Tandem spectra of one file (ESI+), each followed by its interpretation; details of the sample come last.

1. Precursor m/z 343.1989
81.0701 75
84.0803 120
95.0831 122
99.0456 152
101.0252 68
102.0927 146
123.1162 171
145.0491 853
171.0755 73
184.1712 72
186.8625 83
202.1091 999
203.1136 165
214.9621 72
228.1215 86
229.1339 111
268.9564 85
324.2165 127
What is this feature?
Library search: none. Formula: undetermined. Fragments with one fitting formula: 99.0456 C5H7O2+, 84.0803 C5H10N+. tR 3.0 min.

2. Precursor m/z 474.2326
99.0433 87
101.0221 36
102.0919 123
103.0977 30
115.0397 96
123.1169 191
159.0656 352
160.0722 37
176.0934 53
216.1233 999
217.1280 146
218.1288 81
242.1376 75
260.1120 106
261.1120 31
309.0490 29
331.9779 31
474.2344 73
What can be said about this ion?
Best ion formula, uncertain: C22H36NO10+. Estimated probability 0.50. tR 3.2 min.
Fragment ions: 99.0433: C5H7O2+; 102.0919: C5H12NO+; 115.0397: C5H7O3+; 123.1169: C9H15+; 159.0656: C7H11O4+; 176.0934: C7H14NO4+; 216.1233: C10H18NO4+; 242.1376: C12H20NO4+; 260.1120: C11H18NO6+; 474.2344: C22H36NO10+ (precursor)

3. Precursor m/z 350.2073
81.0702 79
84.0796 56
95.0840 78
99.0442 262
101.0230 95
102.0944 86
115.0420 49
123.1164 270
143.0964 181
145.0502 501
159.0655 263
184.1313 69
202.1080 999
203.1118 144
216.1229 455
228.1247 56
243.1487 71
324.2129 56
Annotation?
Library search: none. Candidate ion formulas, none certain: C18H28N3O4+, score 0.21. Fragments with one fitting formula: 84.0796 C5H10N+, 81.0702 C6H9+. tR 3.3 min.

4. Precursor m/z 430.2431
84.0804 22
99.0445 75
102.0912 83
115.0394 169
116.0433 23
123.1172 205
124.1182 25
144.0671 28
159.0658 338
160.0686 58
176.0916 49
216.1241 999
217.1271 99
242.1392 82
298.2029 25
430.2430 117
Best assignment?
Likely COC(=O)CCC(=O)OCCN1C(C)(C)CC(OC(=O)CCC(=O)OC)CC1(C)C (C21H35NO8, [M+H]+). Likely class: Carboxylic acids and derivatives. Estimated probability 0.78. tR 3.5 min.
Possible structures for C21H35NO8 [M+H]+ (probability): COC(=O)CCC(=O)OCCN1C(C)(C)CC(OC(=O)CCC(=O)OC)CC1(C)C (78%); not listed (22%)
Fragment ions: 99.0445: C5H7O2+; 102.0912: C5H12NO+; 115.0394: C5H7O3+ (*C(=O)CCC(=O)OC); 123.1172: C9H15+; 159.0658: C7H11O4+ (*CCOC(=O)CCC(=O)OC); 176.0916: C7H14NO4+; 216.1241: C10H18NO4+; 242.1392: C12H20NO4+; 430.2430: C21H36NO8+ (precursor)

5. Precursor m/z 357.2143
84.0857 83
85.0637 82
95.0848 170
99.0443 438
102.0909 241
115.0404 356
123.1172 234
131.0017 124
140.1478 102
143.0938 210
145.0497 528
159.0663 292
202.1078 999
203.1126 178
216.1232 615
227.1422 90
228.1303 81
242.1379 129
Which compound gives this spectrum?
Likely magnesium adduct ion: MgC17H34N2O2Cl+. Estimated probability 0.51. tR 3.6 min.

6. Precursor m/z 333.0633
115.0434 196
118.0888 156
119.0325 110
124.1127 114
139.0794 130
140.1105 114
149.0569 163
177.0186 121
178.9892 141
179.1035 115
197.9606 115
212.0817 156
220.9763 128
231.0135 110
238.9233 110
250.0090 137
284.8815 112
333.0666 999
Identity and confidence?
Likely Sulfadimethoxine, COc1cc(NS(=O)(=O)c2ccc(N)cc2)nc(OC)n1 (C12H14N4O4S, [M+Na]+). Another ion of the same compound would help confirm this. Estimated probability 0.74. tR 4.1 min.
Fragment ions: 212.0817: C10H11N3NaO+; 231.0135: C7H4N4NaO4+; 333.0666: C12H14N4NaO4S+ (precursor)

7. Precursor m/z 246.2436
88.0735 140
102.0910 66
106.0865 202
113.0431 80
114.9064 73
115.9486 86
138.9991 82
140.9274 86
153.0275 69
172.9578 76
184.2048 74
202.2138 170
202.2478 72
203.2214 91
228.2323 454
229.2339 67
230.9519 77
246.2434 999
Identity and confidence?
Composition C14H32NO2+; not identified further. tR 4.7 min.

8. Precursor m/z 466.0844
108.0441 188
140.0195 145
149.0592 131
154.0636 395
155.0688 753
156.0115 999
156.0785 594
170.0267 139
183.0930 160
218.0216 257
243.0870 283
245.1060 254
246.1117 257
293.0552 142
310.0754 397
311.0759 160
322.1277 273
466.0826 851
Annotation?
Best ion formula, uncertain: C18H20N5O6S2+. Estimated probability 0.58. tR 4.8 min.
Possible structures for C18H19N5O6S2 [M+H]+ (probability): COc1cc(NS(=O)(=O)c2ccc(NS(=O)(=O)c3ccc(N)cc3)cc2)nc(OC)n1 (20%); COc1ncnc(NS(=O)(=O)c2ccc(NS(=O)(=O)c3ccc(N)cc3)cc2)c1OC (8%); not listed (72%)
Fragment ions: 108.0441: C6H6NO+; 149.0592: C9H9O2+; 154.0636: C3H12N3O2S+; 156.0115: C6H6NO2S+; 170.0267: C7H8NO2S+; 466.0826: C18H20N5O6S2+ (precursor)

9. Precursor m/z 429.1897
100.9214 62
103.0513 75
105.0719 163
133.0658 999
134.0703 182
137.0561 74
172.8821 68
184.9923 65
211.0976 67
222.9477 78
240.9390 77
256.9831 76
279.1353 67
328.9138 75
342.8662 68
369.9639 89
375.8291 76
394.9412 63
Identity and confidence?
Best ion formula, uncertain: C22H30NaO7+. Another ion of the same compound would help confirm this. Estimated probability 0.52. tR 5.1 min.
Fragment ions: 133.0658: C9H9O+; 137.0561: C6H10NaO2+; 211.0976: C11H15O4+; 279.1353: C17H20NaO2+

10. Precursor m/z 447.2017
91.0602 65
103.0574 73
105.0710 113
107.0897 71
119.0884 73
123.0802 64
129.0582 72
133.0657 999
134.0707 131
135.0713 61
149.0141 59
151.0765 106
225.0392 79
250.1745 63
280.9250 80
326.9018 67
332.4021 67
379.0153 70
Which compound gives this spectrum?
Best ion formula, uncertain: C24H31O8+. Estimated probability 0.82. tR 5.2 min.
Fragment ions: 105.0710: C8H9+; 123.0802: C8H11O+; 133.0657: C9H9O+; 151.0765: C9H11O2+; 225.0392: C10H9O6+

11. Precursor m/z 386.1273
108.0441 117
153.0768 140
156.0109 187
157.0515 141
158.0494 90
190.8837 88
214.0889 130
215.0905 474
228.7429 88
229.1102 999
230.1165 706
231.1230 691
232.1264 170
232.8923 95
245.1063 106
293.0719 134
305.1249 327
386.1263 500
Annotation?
Ion C18H20N5O3S+, likely [M+H]+ of C18H19N5O3S; structure open. Estimated probability 0.82. tR 5.6 min.
Possible structures for C18H19N5O3S [M+H]+ (probability): COc1ccc(C)c(Nc2nccnc2NS(=O)(=O)c2cccc(N)c2)c1 (14%); not listed (86%)
Fragment ions: 108.0441: C6H6NO+; 153.0768: C6H9N4O+; 156.0109: C6H6NO2S+; 157.0515: C8H5N4+; 215.0905: C14H15S+; 386.1263: C18H20N5O3S+ (precursor)

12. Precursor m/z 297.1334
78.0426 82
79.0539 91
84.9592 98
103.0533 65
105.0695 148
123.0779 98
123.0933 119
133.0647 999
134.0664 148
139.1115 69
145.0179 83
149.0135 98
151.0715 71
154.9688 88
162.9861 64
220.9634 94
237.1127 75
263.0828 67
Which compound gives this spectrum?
Ion C15H21O6+, likely [M+H]+ of C15H20O6; structure open. This scan alone may not settle the call. Estimated probability 0.70. tR 5.6 min.
Fragment ions: 79.0539: C6H7+; 103.0533: C8H7+; 105.0695: C8H9+; 133.0647: C9H9O+; 139.1115: C9H15O+; 237.1127: C13H17O4+

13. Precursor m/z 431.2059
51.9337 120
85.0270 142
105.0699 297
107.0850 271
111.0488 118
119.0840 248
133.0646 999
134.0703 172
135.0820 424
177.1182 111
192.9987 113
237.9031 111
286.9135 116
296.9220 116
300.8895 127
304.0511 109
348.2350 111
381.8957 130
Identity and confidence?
Best ion formula, uncertain: C24H31O7+. Much of the strong signal is not assigned to this ion. tR 5.9 min.

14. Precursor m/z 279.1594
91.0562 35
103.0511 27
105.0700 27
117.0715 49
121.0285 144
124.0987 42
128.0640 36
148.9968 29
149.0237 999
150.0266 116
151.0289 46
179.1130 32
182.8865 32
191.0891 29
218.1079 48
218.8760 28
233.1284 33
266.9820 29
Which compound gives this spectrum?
[M+H]+ of C16H22O4; a weak lead is Dibutyl phthalate, CCCCOC(=O)c1ccccc1C(=O)OCCCC or something close to it. Likely class: Benzene and substituted derivatives. Estimated probability 0.58. tR 7.2 min.
Possible structures for C16H22O4 [M+H]+ (probability): Butyl isobutyl phthalate, CCCCOC(=O)c1ccccc1C(=O)OCC(C)C (14%); Octyl hydrogen phthalate, CCCCCCCCOC(=O)c1ccccc1C(=O)O (12%); Dibutyl phthalate, CCCCOC(=O)c1ccccc1C(=O)OCCCC (6%); not listed (68%)
Fragment ions: 117.0715: C9H9+; 121.0285: C7H5O2+; 149.0237: C8H5O3+

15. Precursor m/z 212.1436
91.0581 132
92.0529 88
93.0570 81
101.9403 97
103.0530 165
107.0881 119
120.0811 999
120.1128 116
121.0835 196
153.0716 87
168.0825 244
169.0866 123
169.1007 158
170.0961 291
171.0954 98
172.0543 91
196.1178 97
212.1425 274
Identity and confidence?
Ion C15H18N+, likely [M+H]+ of C15H17N; structure open. Estimated probability 0.84. tR 7.2 min.
Possible structures for C15H17N [M+H]+ (probability): N-phenyl-4-propan-2-ylaniline, CC(C)c1ccc(Nc2ccccc2)cc1 (20%); not listed (80%)
Fragment ions: 103.0530: C8H7+; 120.0811: C8H10N+; 153.0716: C12H9+; 168.0825: C12H10N+; 169.1007: C13H13+; 170.0961: C12H12N+; 212.1425: C15H18N+ (precursor)

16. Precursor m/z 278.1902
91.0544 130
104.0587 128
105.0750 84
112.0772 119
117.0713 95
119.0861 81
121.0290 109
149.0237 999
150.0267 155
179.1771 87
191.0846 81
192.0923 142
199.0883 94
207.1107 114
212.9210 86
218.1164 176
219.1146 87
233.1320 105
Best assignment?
Best ion formula, uncertain: C20H24N+. This scan alone may not settle the call. Much of the strong signal is not assigned to this ion. tR 7.5 min.

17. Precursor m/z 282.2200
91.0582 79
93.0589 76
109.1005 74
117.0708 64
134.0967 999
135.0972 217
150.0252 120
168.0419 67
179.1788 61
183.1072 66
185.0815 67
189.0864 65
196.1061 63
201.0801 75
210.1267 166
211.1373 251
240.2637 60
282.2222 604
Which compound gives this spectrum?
[M+H]+ of C20H27N; a weak lead is DBDPA, CC(C)(C)c1ccc(Nc2ccc(C(C)(C)C)cc2)cc1 or something close to it. Estimated probability 0.65. tR 8.5 min.
Possible structures for C20H27N [M+H]+ (probability): DBDPA, CC(C)(C)c1ccc(Nc2ccc(C(C)(C)C)cc2)cc1 (43%); N-phenyl-4-(2,4,4-trimethylpentan-2-yl)aniline, CC(C)(C)CC(C)(C)c1ccc(Nc2ccccc2)cc1 (20%); not listed (37%)
Fragment ions: 109.1005: C8H13+; 117.0708: C9H9+; 134.0967: C9H12N+; 179.1788: C13H23+; 210.1267: C15H16N+; 282.2222: C20H28N+ (precursor)

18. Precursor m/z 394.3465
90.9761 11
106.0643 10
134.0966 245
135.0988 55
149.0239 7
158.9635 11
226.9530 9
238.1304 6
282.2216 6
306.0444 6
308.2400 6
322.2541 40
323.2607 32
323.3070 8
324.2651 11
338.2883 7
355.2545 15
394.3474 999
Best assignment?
Ion C28H44N+, likely [M+H]+ of C28H43N; structure open. This scan alone may not settle the call. Estimated probability 0.92. tR 10.1 min.
Possible structures for C28H43N [M+H]+ (probability): DODPA, CC(C)(C)CC(C)(C)c1ccc(Nc2ccc(C(C)(C)CC(C)(C)C)cc2)cc1 (30%); CCC(C)CC(C)(C)c1ccc(Nc2ccc(C(C)(C)CC(C)(C)C)cc2)cc1 (7%); not listed (63%)
Fragment ions: 106.0643: C7H8N+; 134.0966: C9H12N+; 322.2541: C23H32N+; 394.3474: C28H44N+ (precursor)

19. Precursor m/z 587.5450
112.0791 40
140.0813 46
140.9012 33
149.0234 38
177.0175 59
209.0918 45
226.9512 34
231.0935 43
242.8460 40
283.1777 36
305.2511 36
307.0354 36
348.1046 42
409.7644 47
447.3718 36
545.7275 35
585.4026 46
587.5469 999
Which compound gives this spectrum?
Best ion formula, uncertain: C36H72N2NaO2+. Another ion of the same compound would help confirm this. tR 10.3 min.

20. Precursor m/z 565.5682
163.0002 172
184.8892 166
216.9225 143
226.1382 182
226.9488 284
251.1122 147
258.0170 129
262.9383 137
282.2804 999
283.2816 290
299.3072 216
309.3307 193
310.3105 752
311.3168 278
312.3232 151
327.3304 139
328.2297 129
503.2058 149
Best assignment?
Composition C36H73N2O2+; not identified further. This scan alone may not settle the call. Much of the strong signal is not assigned to this ion. tR 10.4 min.

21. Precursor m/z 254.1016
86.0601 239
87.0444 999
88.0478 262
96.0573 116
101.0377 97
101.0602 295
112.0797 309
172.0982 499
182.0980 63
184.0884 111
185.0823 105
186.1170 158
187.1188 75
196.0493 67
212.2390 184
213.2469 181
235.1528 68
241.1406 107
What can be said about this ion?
Ion C10H17NNaO5+, likely [M+Na]+ of C10H17NO5; structure open. Likely class: Carboxylic acids and derivatives. This scan alone may not settle the call. Estimated probability 0.75. tR 11.4 min.
Possible structures for C10H17NO5 [M+Na]+ (probability): 2-[acetyl(2-acetyloxyethyl)amino]ethyl acetate, CC(=O)OCCN(CCOC(C)=O)C(C)=O (37%); not listed (63%)
Fragment ions: 86.0601: C4H8NO+; 87.0444: C4H7O2+; 101.0602: C5H9O2+; 172.0982: C8H14NO3+; 185.0823: C9H13O4+

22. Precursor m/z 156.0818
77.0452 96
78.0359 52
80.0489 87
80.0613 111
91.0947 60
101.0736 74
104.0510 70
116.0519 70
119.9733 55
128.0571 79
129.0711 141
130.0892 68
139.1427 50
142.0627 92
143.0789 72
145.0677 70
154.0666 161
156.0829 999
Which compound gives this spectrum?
Ion C11H10N+, likely [M+H]+ of C11H9N; structure open. tR 11.4 min.

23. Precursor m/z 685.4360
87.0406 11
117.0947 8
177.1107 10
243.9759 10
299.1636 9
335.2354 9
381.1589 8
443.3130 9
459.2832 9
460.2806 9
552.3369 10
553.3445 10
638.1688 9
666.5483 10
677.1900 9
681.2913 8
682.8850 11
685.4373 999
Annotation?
Composition C42H63NaO4P+; not identified further. Another ion of the same compound would help confirm this. tR 11.4 min.

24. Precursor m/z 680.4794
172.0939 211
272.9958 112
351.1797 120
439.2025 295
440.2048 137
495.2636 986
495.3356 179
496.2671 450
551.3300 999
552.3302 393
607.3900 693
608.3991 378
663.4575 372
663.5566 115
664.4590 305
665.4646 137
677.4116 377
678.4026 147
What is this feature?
Best ion formula, uncertain: C42H67NO4P+. Estimated probability 0.63. tR 11.5 min.
Fragment ions: 439.2025: C26H32O4P+; 495.2636: C30H40O4P+; 551.3300: C34H48O4P+; 552.3302: C33H47NO4P+; 607.3900: C38H56O4P+; 663.4575: C42H64O4P+

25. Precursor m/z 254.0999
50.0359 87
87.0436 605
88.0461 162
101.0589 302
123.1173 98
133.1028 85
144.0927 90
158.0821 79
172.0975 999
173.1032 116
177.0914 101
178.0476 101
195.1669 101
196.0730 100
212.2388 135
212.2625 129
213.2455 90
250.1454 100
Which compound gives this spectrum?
Ion C10H17NNaO5+, likely [M+Na]+ of C10H17NO5; structure open. This scan alone may not settle the call. Estimated probability 0.75. tR 12.0 min.
Possible structures for C10H17NO5 [M+Na]+ (probability): 2-[acetyl(2-acetyloxyethyl)amino]ethyl acetate, CC(=O)OCCN(CCOC(C)=O)C(C)=O (37%); not listed (63%)
Fragment ions: 87.0436: C4H7O2+; 101.0589: C5H9O2+; 123.1173: C9H15+; 133.1028: C10H13+; 158.0821: C7H12NO3+; 172.0975: C8H14NO3+; 178.0476: C7H9NNaO3+

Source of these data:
Instrument: maXis
Study design: Untargeted LC-MS metabolomics of human breast milk samples to detect maternal drugs and dietary compounds in milk. The runs are milk samples from mothers plus blanks; there is no experimental group design.
Run details: method: RPLC positive mode, maXis impact HD; run type: blank
Title: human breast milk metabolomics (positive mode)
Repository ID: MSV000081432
